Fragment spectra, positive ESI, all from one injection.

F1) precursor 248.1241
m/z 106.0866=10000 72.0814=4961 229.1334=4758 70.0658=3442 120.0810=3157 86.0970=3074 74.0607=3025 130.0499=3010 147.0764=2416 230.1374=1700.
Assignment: By mass alone: 120.0810 C8H10N+, 106.0866 C4H12NO2+, 86.0970 C5H12N+, 72.0814 C4H10N+, 70.0658 C4H8N+. Commonly read as 120.0810 (phenylalanine immonium), 86.0970 (leucine or isoleucine immonium), 70.0658 (proline immonium), though other structures fit. The spectrum may be mixed. Elutes at 148 s. Energy setting: 35.

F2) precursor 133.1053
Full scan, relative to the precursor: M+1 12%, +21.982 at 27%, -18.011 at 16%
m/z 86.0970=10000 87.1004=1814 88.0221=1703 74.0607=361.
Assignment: Tentatively Leucine, CC(C)CC(N)C(=O)O or a related isomer (C6H13NO2, [M+H]+). Class: Carboxylic acids and derivatives. What was isolated is the M+1 isotope of that ion. Elutes at 148 s. Energy setting: 35.

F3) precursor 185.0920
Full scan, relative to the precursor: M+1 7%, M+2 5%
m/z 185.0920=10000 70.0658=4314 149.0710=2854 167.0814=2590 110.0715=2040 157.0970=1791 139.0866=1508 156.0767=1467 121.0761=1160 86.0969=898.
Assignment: Mass differences fit H2O to 167.0814, CO to 157.0970, 2 H2O to 149.0710, CH2O2 to 139.0866. The ion is C8H13N2O3+. A better scan would help confirm this. Elutes at 149 s. Energy setting: 35.

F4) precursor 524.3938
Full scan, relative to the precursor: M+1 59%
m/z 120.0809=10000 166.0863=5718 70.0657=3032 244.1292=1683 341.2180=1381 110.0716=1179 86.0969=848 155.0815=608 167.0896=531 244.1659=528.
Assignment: By mass alone: 155.0815 C7H11N2O2+, 120.0809 C8H10N+, 110.0716 C5H8N3+, 86.0969 C5H12N+, 70.0657 C4H8N+. Commonly read as 120.0809 (phenylalanine immonium), 70.0657 (proline immonium), though other structures fit. Elutes at 152 s. Energy setting: 35.

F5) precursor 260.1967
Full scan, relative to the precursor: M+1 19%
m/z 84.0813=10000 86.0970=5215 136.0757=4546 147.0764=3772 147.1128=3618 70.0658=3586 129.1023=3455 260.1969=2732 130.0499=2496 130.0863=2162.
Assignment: Likely H-Lys-Leu-OH, CC(C)CC(NC(=O)C(N)CCCCN)C(=O)O or a close isomer (C12H25N3O3, [M+H]+). Class: Carboxylic acids and derivatives. Elutes at 152 s. Energy setting: 35.
Possible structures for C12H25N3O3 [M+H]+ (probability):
- Lysyl-Isoleucine, CCC(C)C(NC(=O)C(N)CCCCN)C(=O)O 0.09
- isoleucyl-lysine, CCC(C)C(N)C(=O)NC(CCCCN)C(=O)O 0.05
- H-Lys-Leu-OH, CC(C)CC(NC(=O)C(N)CCCCN)C(=O)O 0.05
- 6-amino-2-(2-aminohexanoylamino)hexanoic acid, CCCCC(N)C(=O)NC(CCCCN)C(=O)O 0.03
- none of these 0.78

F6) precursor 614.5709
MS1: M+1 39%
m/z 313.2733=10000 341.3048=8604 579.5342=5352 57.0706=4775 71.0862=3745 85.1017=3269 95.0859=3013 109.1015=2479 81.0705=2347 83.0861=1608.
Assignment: The ion is C37H76NO5+. Class: Glycerolipids. Elutes at 153 s. Energy setting: 35.

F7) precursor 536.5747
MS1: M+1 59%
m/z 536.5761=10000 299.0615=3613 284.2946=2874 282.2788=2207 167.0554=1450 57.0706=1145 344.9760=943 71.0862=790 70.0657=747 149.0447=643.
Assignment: By mass alone: 149.0447 C5H9O5+, 71.0862 C5H11+, 70.0657 C4H8N+. Commonly read as 70.0657 (proline immonium), though other structures fit. Elutes at 153 s. Energy setting: 35.

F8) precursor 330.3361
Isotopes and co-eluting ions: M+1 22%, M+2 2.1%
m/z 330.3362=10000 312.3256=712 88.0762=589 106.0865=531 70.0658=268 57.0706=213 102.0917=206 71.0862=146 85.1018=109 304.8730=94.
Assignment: Mass differences fit H2O to 312.3256. The ion is C20H44NO2+. Elutes at 153 s. Energy setting: 35.

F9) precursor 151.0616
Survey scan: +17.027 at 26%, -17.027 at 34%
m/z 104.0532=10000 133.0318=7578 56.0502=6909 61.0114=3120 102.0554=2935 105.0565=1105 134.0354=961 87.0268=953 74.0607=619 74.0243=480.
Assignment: Ion formula probably C6H7N4O+. Much of the strong signal is not assigned to this ion. Elutes at 159 s. Energy setting: 35.

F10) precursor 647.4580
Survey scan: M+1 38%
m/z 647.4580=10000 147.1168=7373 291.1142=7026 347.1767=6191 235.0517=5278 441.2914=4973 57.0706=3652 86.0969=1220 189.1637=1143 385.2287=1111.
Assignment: By mass alone: 147.1168 C11H15+, 86.0969 C5H12N+. Commonly read as 86.0969 (leucine or isoleucine immonium), though other structures fit. Elutes at 160 s. Energy setting: 35.

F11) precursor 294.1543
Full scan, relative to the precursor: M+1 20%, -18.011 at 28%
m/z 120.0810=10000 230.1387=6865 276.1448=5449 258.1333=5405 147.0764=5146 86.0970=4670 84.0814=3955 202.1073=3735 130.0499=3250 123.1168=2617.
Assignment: Mass differences fit H2O to 276.1448, 2 H2O to 258.1333, CH2O2 + H2O to 230.1387. Ion formula probably C12H24NO7+. Elutes at 165 s. Energy setting: 35.

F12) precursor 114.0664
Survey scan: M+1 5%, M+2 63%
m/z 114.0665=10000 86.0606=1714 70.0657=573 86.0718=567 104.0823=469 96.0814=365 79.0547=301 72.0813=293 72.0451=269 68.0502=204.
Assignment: Mass differences fit CO to 86.0718. The ion is C4H8N3O+. Elutes at 178 s. Energy setting: 35.

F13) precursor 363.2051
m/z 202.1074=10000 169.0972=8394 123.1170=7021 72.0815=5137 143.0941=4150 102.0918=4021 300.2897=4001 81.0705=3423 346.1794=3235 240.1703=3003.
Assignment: Mass differences fit NH3 to 346.1794. By mass alone: 169.0972 C8H13N2O2+, 123.1170 C9H15+, 102.0918 C5H12NO+, 81.0705 C6H9+, 72.0815 C4H10N+. Formula candidates: C15H31N4O4S+ (77% of fragment height). The spectrum may be mixed. Elutes at 182 s. Energy setting: 35.

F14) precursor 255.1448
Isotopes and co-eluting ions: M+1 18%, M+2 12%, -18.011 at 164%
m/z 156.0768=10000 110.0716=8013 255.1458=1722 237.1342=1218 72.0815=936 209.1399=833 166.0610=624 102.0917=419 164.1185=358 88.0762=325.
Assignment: Mass differences fit H2O to 237.1342. Tentatively valylhistidine, CC(C)C(N)C(=O)NC(Cc1cnc[nH]1)C(=O)O or a related isomer (C11H18N4O3, [M+H]+). Class: Carboxylic acids and derivatives. Elutes at 184 s. Energy setting: 35.
Possible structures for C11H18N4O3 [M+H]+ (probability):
- valylhistidine, CC(C)C(N)C(=O)NC(Cc1cnc[nH]1)C(=O)O 0.41
- none of these 0.59

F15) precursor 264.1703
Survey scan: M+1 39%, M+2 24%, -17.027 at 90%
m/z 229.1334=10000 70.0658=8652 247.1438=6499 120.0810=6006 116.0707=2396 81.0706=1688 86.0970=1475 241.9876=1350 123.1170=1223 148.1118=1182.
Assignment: Mass differences fit NH3 to 247.1438, H2O + NH3 to 229.1334. By mass alone: 120.0810 C8H10N+, 116.0707 C5H10NO2+, 86.0970 C5H12N+, 81.0706 C6H9+, 70.0658 C4H8N+. Commonly read as 120.0810 (phenylalanine immonium), 70.0658 (proline immonium), though other structures fit. Elutes at 184 s. Energy setting: 35.

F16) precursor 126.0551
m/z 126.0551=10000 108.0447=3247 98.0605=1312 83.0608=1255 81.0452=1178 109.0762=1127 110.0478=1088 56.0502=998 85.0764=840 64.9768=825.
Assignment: Mass differences fit H2O to 108.0447, CO to 98.0605. Ion formula probably C6H8NO2+. A better scan would help confirm this. The spectrum may be mixed. Elutes at 189 s. Energy setting: 35.

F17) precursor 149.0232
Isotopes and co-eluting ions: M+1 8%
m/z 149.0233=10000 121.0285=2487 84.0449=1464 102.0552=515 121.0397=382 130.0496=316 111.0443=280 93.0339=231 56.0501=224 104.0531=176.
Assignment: Mass differences fit CO to 121.0285. The ion is C8H5O3+. May be an in-source fragment. Elutes at 205 s. Energy setting: 35.

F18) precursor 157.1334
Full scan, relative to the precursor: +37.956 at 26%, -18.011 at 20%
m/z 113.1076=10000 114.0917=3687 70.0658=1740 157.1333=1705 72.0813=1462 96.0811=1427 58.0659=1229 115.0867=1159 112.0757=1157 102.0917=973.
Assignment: Mass differences fit C3H6 to 115.0867, C2H7N to 112.0757. Ion C8H17N2O+, likely [M+H]+ of C8H16N2O; structure open. Elutes at 212 s. Energy setting: 35.

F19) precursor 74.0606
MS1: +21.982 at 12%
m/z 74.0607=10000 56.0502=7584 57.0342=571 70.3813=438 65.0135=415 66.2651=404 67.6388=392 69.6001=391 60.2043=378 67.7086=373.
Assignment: Mass differences fit H2O to 56.0502. Ion formula probably C3H8NO+. Elutes at 213 s. Energy setting: 35.
Possible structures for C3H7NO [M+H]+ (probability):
- N-Methylacetamide, CNC(C)=O 0.07
- 1-methylaziridin-2-ol, CN1CC1O 0.06
- 3-methylaziridin-2-ol, CC1NC1O 0.05
- Aminoacetone, CC(=O)CN 0.04
- Acetone oxime, CC(C)=NO 0.03
- none of these 0.75

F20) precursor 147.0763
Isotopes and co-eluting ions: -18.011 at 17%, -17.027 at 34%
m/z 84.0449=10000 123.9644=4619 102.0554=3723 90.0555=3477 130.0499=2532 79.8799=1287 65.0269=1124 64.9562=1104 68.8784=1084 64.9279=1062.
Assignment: Mass differences fit NH3 to 130.0499, CH3NO to 102.0554. Ion C5H11N2O3+, likely [M+H]+ of C5H10N2O3; structure open. Class: Carboxylic acids and derivatives. A better scan would help confirm this. Elutes at 217 s. Energy setting: 35.
Possible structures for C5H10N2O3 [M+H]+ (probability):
- Glycyl-Alanine, CC(NC(=O)CN)C(=O)O 0.07
- Glutamine, NC(=O)CCC(N)C(=O)O 0.05
- none of these 0.88

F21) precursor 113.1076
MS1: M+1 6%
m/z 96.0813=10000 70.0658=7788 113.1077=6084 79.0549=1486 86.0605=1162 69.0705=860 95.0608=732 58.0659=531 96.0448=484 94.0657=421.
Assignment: Mass differences fit NH3 to 96.0813. Ion C6H13N2+, likely [M+H]+ of C6H12N2; structure open. Elutes at 220 s. Energy setting: 35.

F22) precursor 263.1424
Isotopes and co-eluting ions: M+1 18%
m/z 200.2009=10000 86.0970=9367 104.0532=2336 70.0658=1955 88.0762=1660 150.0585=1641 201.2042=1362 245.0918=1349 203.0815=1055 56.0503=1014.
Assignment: Ion formula probably C11H23N2O3S+. Class: Carboxylic acids and derivatives. Elutes at 229 s. Energy setting: 35.

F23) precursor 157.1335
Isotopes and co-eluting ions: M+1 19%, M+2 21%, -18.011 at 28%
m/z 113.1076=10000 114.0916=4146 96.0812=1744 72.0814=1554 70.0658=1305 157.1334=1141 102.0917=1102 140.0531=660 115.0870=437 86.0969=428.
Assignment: Ion C8H17N2O+, likely [M+H]+ of C8H16N2O; structure open. Elutes at 235 s. Energy setting: 35.

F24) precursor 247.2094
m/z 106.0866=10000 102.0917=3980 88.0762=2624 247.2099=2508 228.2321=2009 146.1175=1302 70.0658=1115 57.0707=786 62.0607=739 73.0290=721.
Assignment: The ion is C13H28NO3+. What was isolated is the M+1 isotope of that ion. The spectrum may be mixed. Elutes at 239 s. Energy setting: 35.

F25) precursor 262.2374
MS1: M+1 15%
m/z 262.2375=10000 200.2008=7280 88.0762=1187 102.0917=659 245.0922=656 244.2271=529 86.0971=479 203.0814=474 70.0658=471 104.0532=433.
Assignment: Likely 2-[2-(2-hydroxyethoxy)ethyl-octylamino]ethanol, CCCCCCCCN(CCO)CCOCCO (C14H31NO3, [M+H]+). Class: Organonitrogen compounds. Elutes at 239 s. Energy setting: 35.
Possible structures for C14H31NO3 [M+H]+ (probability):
- 2-[2-(2-hydroxyethoxy)ethyl-octylamino]ethanol, CCCCCCCCN(CCO)CCOCCO 0.74
- none of these 0.26

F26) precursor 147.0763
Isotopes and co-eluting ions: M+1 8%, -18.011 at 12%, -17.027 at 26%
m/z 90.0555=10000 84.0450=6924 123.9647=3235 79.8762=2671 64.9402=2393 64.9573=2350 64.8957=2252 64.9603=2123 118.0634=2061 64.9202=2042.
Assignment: Ion formula probably C5H11N2O3+. Elutes at 239 s. Energy setting: 35.

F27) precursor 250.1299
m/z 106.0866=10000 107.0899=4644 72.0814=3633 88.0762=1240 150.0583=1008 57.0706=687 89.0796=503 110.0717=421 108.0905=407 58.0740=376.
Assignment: By mass alone: 106.0866 C4H12NO2+, 88.0762 C4H10NO+, 72.0814 C4H10N+. Elutes at 243 s. Energy setting: 35.

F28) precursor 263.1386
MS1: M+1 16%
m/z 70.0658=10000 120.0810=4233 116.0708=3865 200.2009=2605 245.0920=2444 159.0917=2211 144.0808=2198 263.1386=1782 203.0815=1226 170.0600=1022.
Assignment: Ion C14H19N2O3+, likely [M+H]+ of C14H18N2O3; structure open. Class: Carboxylic acids and derivatives. Elutes at 246 s. Energy setting: 35.

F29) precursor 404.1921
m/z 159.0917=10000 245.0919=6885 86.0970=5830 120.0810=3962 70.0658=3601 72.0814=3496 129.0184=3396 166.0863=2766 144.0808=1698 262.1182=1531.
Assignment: By mass alone: 159.0917 C10H11N2+, 120.0810 C8H10N+, 86.0970 C5H12N+, 72.0814 C4H10N+, 70.0658 C4H8N+. Commonly read as 159.0917 (tryptophan immonium), 120.0810 (phenylalanine immonium), 86.0970 (leucine or isoleucine immonium), though other structures fit. The spectrum may be mixed. Elutes at 254 s. Energy setting: 35.

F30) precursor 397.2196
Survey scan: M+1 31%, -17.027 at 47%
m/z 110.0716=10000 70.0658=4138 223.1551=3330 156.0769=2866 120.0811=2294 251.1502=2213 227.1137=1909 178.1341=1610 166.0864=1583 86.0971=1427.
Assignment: Ion C17H29N6O5+, likely [M+H]+ of C17H28N6O5; structure open. Elutes at 254 s. Energy setting: 35.

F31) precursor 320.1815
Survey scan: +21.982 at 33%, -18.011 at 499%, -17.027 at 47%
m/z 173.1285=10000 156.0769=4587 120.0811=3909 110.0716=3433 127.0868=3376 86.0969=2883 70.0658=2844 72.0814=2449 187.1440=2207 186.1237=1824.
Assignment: Ion formula probably C13H26N3O6+. Another ion of the same compound would help confirm this. Elutes at 255 s. Energy setting: 35.

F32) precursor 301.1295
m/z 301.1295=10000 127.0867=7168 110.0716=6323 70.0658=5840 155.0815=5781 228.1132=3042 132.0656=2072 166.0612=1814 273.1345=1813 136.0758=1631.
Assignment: Ion formula probably C15H17N4O3+. Another ion of the same compound would help confirm this. The spectrum may be mixed. Elutes at 259 s. Energy setting: 35.

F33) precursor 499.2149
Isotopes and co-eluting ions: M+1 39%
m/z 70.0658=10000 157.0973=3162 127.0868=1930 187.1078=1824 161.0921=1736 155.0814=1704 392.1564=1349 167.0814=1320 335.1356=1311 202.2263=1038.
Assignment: Ion C20H31N6O9+, likely [M+H]+ of C20H30N6O9; structure open. Class: Polypeptides. Elutes at 260 s. Energy setting: 35.
Possible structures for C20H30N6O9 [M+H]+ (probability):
- CC(NC(=O)CNC(=O)C(CO)NC(=O)C1CCCN1C(=O)CNC(=O)C1CCC(=O)N1)C(=O)O (in silico) 0.20
- none of these 0.80

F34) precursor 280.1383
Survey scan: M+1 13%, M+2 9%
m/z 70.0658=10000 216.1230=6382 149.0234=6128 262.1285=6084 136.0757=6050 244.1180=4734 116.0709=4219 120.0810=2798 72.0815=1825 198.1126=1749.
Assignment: Mass differences fit H2O to 262.1285, 2 H2O to 244.1180, CH2O2 + H2O to 216.1230. Ion C11H22NO7+, likely [M+H]+ of C11H21NO7; structure open. Class: Carboxylic acids and derivatives. Elutes at 261 s. Energy setting: 35.
Possible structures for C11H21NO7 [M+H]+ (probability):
- CC(C)C(NCC(=O)C(O)C(O)C(O)CO)C(=O)O 0.12
- N-(1-Deoxy-1-fructosyl)valine, CC(C)C(NCC1(O)OC(CO)C(O)C1O)C(=O)O 0.08
- N-(1-deoxy-fructopyranos-1-yl)-valine betaine, CC(C)C(NCC1(O)OCC(O)C(O)C1O)C(=O)O 0.06
- CC(C)C(NC(C=O)C(O)C(O)C(O)CO)C(=O)O 0.05
- none of these 0.69

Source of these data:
Organism or sample type: Bacteroides thetaiotaomicron
Acquired on: Thermo Q-Exactive HF
Sample: time: 24 h; treatment: 13C-labelled inulin tracer; material: microbial cells; strain: ATCC 29148; method: HILIC-HRMS; sample source: Bacteroides thetaiotaomicron cells
Dataset: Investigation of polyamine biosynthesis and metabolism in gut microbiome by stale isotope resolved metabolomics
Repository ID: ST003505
